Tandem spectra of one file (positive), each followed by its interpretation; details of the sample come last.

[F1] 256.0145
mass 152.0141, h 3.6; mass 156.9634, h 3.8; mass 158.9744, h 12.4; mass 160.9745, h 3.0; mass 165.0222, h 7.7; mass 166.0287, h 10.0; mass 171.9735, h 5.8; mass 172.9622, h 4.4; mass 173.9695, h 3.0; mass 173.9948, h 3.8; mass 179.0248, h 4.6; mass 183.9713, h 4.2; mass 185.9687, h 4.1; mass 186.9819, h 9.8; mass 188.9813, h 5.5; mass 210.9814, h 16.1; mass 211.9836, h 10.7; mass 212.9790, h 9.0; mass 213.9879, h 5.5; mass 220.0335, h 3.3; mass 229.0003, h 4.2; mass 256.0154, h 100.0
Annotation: Ion formula C9H8Cl2N5+; adduct and structure open. A better scan would help confirm this. Retention time: 174 s.

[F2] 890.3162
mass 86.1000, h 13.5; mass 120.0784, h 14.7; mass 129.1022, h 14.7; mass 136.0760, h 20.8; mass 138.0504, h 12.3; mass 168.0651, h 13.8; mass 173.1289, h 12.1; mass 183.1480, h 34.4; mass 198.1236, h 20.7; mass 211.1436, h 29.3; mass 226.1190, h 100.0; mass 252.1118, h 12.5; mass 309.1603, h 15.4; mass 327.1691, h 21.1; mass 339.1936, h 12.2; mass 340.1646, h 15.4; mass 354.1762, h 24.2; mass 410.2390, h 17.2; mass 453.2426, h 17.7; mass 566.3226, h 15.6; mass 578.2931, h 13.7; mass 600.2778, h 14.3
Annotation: By mass alone: 136.0760 C8H10NO+, 129.1022 C6H13N2O+. Commonly read as 136.0760 (tyrosine immonium), though other structures fit. Retention time: 302 s.

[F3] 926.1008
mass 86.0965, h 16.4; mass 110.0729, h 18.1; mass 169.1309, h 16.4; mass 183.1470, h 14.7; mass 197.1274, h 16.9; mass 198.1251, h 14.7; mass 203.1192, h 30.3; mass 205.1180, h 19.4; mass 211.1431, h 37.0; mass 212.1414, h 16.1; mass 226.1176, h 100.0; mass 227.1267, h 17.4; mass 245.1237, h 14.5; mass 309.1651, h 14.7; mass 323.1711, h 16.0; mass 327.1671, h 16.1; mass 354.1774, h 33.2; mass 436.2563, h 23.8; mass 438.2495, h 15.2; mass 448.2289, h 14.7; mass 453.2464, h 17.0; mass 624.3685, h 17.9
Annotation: By mass alone: 86.0965 C5H12N+. Commonly read as 86.0965 (leucine or isoleucine immonium), though other structures fit. Retention time: 308 s.

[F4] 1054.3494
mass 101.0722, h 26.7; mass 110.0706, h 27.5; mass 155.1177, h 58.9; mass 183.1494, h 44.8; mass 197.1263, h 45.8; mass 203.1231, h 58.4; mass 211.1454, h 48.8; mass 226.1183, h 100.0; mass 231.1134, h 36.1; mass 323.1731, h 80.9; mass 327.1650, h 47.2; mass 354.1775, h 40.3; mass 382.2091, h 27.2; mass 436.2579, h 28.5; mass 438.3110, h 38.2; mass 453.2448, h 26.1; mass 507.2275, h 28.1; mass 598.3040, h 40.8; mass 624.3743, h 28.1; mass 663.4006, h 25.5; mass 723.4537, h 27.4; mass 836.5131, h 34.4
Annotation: By mass alone: 110.0706 C5H8N3+. Commonly read as 110.0706 (histidine immonium), though other structures fit. Retention time: 317 s.

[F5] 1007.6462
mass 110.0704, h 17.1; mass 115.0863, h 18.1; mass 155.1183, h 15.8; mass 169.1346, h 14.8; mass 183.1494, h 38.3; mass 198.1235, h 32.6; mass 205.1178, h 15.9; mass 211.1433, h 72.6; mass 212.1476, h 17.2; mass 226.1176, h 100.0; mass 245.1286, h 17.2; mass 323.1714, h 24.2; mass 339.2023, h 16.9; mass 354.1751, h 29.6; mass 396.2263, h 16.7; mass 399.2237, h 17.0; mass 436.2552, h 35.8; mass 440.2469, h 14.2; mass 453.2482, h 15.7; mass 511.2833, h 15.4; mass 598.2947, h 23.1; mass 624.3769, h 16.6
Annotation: By mass alone: 155.1183 C8H15N2O+, 115.0863 C5H11N2O+. Retention time: 306 s.

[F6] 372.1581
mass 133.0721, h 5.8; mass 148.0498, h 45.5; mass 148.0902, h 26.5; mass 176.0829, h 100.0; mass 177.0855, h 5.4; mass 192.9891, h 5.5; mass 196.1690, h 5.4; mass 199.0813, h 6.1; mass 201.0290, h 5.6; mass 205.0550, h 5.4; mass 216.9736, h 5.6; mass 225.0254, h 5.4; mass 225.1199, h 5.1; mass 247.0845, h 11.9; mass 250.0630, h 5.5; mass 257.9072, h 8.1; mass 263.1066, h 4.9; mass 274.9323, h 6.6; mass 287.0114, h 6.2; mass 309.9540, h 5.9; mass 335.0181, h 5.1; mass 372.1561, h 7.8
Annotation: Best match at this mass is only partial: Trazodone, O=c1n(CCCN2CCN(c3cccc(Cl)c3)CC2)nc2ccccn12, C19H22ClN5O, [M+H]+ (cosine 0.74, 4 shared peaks). Retention time: 226 s.

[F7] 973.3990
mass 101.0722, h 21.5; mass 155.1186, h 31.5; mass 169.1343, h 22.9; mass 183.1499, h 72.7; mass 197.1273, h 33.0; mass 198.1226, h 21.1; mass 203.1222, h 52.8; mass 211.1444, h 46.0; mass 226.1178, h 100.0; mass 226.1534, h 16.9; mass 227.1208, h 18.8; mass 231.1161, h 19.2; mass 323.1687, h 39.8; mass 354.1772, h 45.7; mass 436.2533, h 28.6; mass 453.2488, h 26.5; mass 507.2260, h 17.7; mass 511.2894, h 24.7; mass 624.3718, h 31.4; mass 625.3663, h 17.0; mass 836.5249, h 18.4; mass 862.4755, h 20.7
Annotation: By mass alone: 169.1343 C9H17N2O+, 155.1186 C8H15N2O+. Retention time: 312 s.

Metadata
Organism or sample type: Homo sapiens
MS platform: maXis
Study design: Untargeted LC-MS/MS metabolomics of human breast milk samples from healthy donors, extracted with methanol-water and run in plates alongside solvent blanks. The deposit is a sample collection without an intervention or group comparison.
Material: breast milk
Method: positive ESI, C18 RP-UPLC, maXis Impact, 5 uL injection
Extract: methanol-water (4:1)
Clinical group: healthy
Accession: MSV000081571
